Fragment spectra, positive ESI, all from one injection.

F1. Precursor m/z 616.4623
59.0499 | 999 C3H7O+; 66.9869 | 217; 117.0913 | 327 C6H13O2+
Call: Tentatively PPG (10), CC(O)COC(C)COC(C)COC(C)COC(C)COC(C)COC(C)COC(C)COC(C)COC(C)CO (C30H62O11, [M+NH4]+). tR 482 s.
Chance of each structure for C30H62O11 [M+NH4]+: PPG (10), CC(O)COC(C)COC(C)COC(C)COC(C)COC(C)COC(C)COC(C)COC(C)COC(C)CO (57%); CC(O)COC(C)COC(C)COC(C)COC(C)COCC(C)OCC(C)OCC(C)OCC(C)OCC(C)O (6%); none of these (37%)

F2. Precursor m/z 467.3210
59.0499 | 194 C3H7O+; 101.0601 | 999 C5H9O2+
Call: Ion formula probably C23H47O9+. tR 482 s.
Chance of each structure for C23H46O9 [M+H]+: CC(=O)OC(C)COC(C)COC(C)COC(C)COC(C)COC(C)COC(C)CO (in silico) (11%); none of these (89%)

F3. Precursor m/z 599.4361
57.0343 | 57 C3H5O+; 59.0499 | 999 C3H7O+; 67.0576 | 71; 67.0612 | 96; 101.0602 | 283 C5H9O2+; 117.0911 | 218 C6H13O2+
Call: Tentatively CC(O)COC(C)COC(C)COC(C)COC(C)COCC(C)OCC(C)OCC(C)OCC(C)OCC(C)O or a related isomer (C30H62O11, [M+H]+). tR 483 s.
Chance of each structure for C30H62O11 [M+H]+: PPG (10), CC(O)COC(C)COC(C)COC(C)COC(C)COC(C)COC(C)COC(C)COC(C)COC(C)CO (30%); CC(O)COC(C)COC(C)COC(C)COC(C)COCC(C)OCC(C)OCC(C)OCC(C)OCC(C)O (13%); none of these (57%)

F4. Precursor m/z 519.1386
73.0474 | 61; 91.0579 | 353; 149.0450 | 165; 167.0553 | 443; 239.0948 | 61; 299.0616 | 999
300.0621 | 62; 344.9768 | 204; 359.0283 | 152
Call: Likely siloxane background ion. tR 485 s.

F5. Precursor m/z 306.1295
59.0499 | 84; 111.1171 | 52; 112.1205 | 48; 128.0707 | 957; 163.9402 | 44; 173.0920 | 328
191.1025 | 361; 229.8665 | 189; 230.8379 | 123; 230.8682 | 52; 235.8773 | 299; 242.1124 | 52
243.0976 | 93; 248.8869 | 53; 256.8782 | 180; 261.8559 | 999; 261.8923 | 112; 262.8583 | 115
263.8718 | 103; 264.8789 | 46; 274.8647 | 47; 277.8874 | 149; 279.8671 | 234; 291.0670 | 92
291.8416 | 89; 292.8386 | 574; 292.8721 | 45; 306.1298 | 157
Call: C11H20N3O7+; most likely C11H19N3O7 as [M+H]+. No structure assigned. Much of the strong signal is not assigned to this ion. tR 486 s.

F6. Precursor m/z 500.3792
57.0342 | 79 C3H5O+; 59.0499 | 999 C3H7O+; 117.0912 | 420 C6H13O2+; 274.9516 | 41; 276.9494 | 44
Call: [M+NH4]+ of C24H50O9, probably PPG (8), CC(O)COC(C)COC(C)COC(C)COC(C)COC(C)COC(C)COC(C)CO. tR 487 s.
Chance of each structure for C24H50O9 [M+NH4]+: PPG (8), CC(O)COC(C)COC(C)COC(C)COC(C)COC(C)COC(C)COC(C)CO (71%); CC(O)COC(C)COC(C)COC(C)COCC(C)OCC(C)OCC(C)OCC(C)O (6%); none of these (23%)

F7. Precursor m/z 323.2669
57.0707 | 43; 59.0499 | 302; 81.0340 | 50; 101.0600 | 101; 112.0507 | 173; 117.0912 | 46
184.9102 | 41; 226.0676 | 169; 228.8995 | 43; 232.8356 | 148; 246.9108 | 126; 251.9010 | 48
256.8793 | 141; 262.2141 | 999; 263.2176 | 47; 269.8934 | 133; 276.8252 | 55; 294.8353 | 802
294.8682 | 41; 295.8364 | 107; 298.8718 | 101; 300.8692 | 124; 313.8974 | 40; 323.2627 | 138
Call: Ion formula probably C17H36N2NaO2+. Much of the strong signal is not assigned to this ion. tR 487 s.

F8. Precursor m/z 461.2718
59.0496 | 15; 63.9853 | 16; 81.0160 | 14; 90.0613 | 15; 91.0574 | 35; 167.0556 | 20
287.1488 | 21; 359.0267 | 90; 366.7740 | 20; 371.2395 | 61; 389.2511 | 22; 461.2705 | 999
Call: Likely siloxane background ion. tR 487 s.

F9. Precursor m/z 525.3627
59.0499 | 161 C3H7O+; 101.0601 | 999 C5H9O2+
Call: Ion formula probably C26H53O10+. tR 487 s.

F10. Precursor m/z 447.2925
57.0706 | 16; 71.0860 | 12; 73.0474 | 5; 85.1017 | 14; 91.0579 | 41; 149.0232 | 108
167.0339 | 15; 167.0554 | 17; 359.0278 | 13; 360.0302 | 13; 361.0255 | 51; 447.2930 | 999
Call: Ion formula probably C21H44NaO8+. Another ion of the same compound would help confirm this. tR 487 s.

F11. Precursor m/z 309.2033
57.0343 | 70 C3H5O+; 59.0499 | 999 C3H7O+; 117.0912 | 135 C6H13O2+; 294.8359 | 73; 309.2030 | 263 C16H30NaO4+ (precursor)
Call: Ion formula probably C16H30NaO4+. This spectrum alone may not be enough to confirm it. tR 487 s.
Chance of each structure for C16H30O4 [M+Na]+: 2,2,4-Trimethyl-1,3-pentadienol diisobutyrate, CC(C)C(=O)OCC(C)(C)C(OC(=O)C(C)C)C(C)C (48%); (3-butanoyloxy-2,2,4-trimethylpentyl) butanoate, CCCC(=O)OCC(C)(C)C(OC(=O)CCC)C(C)C (5%); 2,4,4-trimethylpentane-1,3-diyl bis(2-methylpropanoate), CC(C)C(=O)OCC(C)C(OC(=O)C(C)C)C(C)(C)C (4%); none of these (43%)

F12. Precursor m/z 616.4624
57.0342 | 46 C3H5O+; 59.0499 | 999 C3H7O+; 117.0910 | 257 C6H13O2+
Call: Tentatively PPG (10), CC(O)COC(C)COC(C)COC(C)COC(C)COC(C)COC(C)COC(C)COC(C)COC(C)CO (C30H62O11, [M+NH4]+). tR 488 s.
Chance of each structure for C30H62O11 [M+NH4]+: PPG (10), CC(O)COC(C)COC(C)COC(C)COC(C)COC(C)COC(C)COC(C)COC(C)COC(C)CO (58%); CC(O)COC(C)COC(C)COC(C)COC(C)COCC(C)OCC(C)OCC(C)OCC(C)OCC(C)O (6%); none of these (36%)

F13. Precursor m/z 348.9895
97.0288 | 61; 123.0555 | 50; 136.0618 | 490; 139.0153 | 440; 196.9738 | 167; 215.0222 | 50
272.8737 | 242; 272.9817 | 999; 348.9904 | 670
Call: Tentatively Tris(1-chloro-2-propyl)phosphate, CC(CCl)OP(=O)(OC(C)CCl)OC(C)CCl (C9H18Cl3O4P, [M+Na]+). tR 488 s.

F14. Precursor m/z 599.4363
57.0344 | 86 C3H5O+; 59.0499 | 999 C3H7O+; 101.0602 | 268 C5H9O2+; 117.0911 | 199 C6H13O2+
Call: Tentatively CC(O)COC(C)COC(C)COC(C)COC(C)COCC(C)OCC(C)OCC(C)OCC(C)OCC(C)O or a related isomer (C30H62O11, [M+H]+). tR 489 s.
Chance of each structure for C30H62O11 [M+H]+: PPG (10), CC(O)COC(C)COC(C)COC(C)COC(C)COC(C)COC(C)COC(C)COC(C)COC(C)CO (30%); CC(O)COC(C)COC(C)COC(C)COC(C)COCC(C)OCC(C)OCC(C)OCC(C)OCC(C)O (13%); none of these (57%)

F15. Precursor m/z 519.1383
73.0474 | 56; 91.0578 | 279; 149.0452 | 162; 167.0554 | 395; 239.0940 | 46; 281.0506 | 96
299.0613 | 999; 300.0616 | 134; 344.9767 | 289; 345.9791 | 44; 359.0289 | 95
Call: Likely siloxane background ion. tR 490 s.

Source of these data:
Species: Bathymodiolus brooksi
Mass spectrometer: Q Exactive
Preparation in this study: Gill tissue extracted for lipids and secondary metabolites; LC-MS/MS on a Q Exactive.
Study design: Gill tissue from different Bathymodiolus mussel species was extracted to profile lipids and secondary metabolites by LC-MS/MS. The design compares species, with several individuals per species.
Run details: material: gill tissue
Title: Bathymodiolus comp
